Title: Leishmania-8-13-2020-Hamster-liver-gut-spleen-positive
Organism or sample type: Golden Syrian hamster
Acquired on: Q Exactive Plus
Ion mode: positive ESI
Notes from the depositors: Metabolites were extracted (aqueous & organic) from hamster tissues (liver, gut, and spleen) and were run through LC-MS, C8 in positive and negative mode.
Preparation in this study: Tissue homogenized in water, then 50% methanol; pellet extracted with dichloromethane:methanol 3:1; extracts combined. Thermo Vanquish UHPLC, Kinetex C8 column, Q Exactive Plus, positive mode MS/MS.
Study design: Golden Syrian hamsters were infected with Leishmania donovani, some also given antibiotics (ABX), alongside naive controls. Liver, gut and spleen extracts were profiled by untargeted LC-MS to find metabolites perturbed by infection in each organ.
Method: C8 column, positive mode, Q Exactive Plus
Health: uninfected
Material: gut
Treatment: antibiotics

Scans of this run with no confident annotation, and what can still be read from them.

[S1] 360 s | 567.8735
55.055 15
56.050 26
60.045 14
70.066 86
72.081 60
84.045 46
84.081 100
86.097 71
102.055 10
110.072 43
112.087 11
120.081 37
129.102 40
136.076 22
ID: Small ions: 120.081 C8H10N+, 112.087 C5H10N3+, 110.072 C5H8N3+, 102.055 C4H8NO2+, 86.097 C5H12N+, 84.081 C5H10N+, 84.045 C4H6NO+, 72.081 C4H10N+, 70.066 C4H8N+, 60.045 C2H6NO+, 56.050 C3H6N+, 55.055 C4H7+. Often a marker: 120.081 (phenylalanine immonium), 110.072 (histidine immonium), 86.097 (leucine or isoleucine immonium); isomers are possible. No confident formula. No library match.

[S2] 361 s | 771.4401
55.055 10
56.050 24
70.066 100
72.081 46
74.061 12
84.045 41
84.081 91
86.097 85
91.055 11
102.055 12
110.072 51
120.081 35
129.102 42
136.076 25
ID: Small ions: 120.081 C8H10N+, 110.072 C5H8N3+, 102.055 C4H8NO2+, 91.055 C7H7+, 86.097 C5H12N+, 84.081 C5H10N+, 84.045 C4H6NO+, 74.061 C3H8NO+, 72.081 C4H10N+, 70.066 C4H8N+, 56.050 C3H6N+, 55.055 C4H7+. Often a marker: 120.081 (phenylalanine immonium), 110.072 (histidine immonium), 86.097 (leucine or isoleucine immonium); isomers are possible. No confident formula. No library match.

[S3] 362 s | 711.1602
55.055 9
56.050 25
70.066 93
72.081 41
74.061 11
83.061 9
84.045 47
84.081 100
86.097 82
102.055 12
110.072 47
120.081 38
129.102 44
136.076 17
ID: Small ions: 120.081 C8H10N+, 110.072 C5H8N3+, 102.055 C4H8NO2+, 86.097 C5H12N+, 84.081 C5H10N+, 84.045 C4H6NO+, 83.061 C4H7N2+, 74.061 C3H8NO+, 72.081 C4H10N+, 70.066 C4H8N+, 56.050 C3H6N+, 55.055 C4H7+. Often a marker: 120.081 (phenylalanine immonium), 110.072 (histidine immonium), 86.097 (leucine or isoleucine immonium); isomers are possible. No confident formula. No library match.

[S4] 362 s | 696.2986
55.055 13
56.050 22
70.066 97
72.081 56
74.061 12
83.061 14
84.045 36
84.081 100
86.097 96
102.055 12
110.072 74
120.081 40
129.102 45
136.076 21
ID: Small ions: 120.081 C8H10N+, 110.072 C5H8N3+, 102.055 C4H8NO2+, 86.097 C5H12N+, 84.081 C5H10N+, 84.045 C4H6NO+, 83.061 C4H7N2+, 74.061 C3H8NO+, 72.081 C4H10N+, 70.066 C4H8N+, 56.050 C3H6N+, 55.055 C4H7+. Often a marker: 120.081 (phenylalanine immonium), 110.072 (histidine immonium), 86.097 (leucine or isoleucine immonium); isomers are possible. No confident formula. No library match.

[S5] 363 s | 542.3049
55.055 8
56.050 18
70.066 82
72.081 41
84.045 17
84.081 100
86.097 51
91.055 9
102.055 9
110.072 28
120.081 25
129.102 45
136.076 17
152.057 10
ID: Small ions: 120.081 C8H10N+, 102.055 C4H8NO2+, 91.055 C7H7+, 86.097 C5H12N+, 84.081 C5H10N+, 84.045 C4H6NO+, 72.081 C4H10N+, 70.066 C4H8N+, 56.050 C3H6N+, 55.055 C4H7+. Often a marker: 120.081 (phenylalanine immonium), 86.097 (leucine or isoleucine immonium), 84.081 (lysine or pipecolate immonium); isomers are possible. Formula candidates: C26H44N3O9+ (score 0.16, explains 91%). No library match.

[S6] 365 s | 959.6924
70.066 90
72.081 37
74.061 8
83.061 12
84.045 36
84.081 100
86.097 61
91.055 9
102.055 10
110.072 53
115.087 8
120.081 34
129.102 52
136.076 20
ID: Small ions: 120.081 C8H10N+, 115.087 C5H11N2O+, 110.072 C5H8N3+, 102.055 C4H8NO2+, 91.055 C7H7+, 86.097 C5H12N+, 84.081 C5H10N+, 84.045 C4H6NO+, 83.061 C4H7N2+, 74.061 C3H8NO+, 72.081 C4H10N+, 70.066 C4H8N+. Often a marker: 120.081 (phenylalanine immonium), 110.072 (histidine immonium), 86.097 (leucine or isoleucine immonium); isomers are possible. No confident formula. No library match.

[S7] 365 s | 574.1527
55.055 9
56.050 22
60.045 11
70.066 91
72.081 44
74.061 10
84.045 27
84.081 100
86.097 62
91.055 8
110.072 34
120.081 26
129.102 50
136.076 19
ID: Small ions: 120.081 C8H10N+, 110.072 C5H8N3+, 91.055 C7H7+, 86.097 C5H12N+, 84.081 C5H10N+, 84.045 C4H6NO+, 74.061 C3H8NO+, 72.081 C4H10N+, 70.066 C4H8N+, 60.045 C2H6NO+, 56.050 C3H6N+, 55.055 C4H7+. Often a marker: 120.081 (phenylalanine immonium), 110.072 (histidine immonium), 86.097 (leucine or isoleucine immonium); isomers are possible. Formula candidates: C19H32N3O15S+ (score 0.30, explains 92%). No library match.

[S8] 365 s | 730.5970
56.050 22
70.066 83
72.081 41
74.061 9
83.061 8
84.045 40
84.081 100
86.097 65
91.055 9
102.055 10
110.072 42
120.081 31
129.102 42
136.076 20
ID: Small ions: 120.081 C8H10N+, 110.072 C5H8N3+, 102.055 C4H8NO2+, 91.055 C7H7+, 86.097 C5H12N+, 84.081 C5H10N+, 84.045 C4H6NO+, 83.061 C4H7N2+, 74.061 C3H8NO+, 72.081 C4H10N+, 70.066 C4H8N+, 56.050 C3H6N+. Often a marker: 120.081 (phenylalanine immonium), 110.072 (histidine immonium), 86.097 (leucine or isoleucine immonium); isomers are possible. No confident formula. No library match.
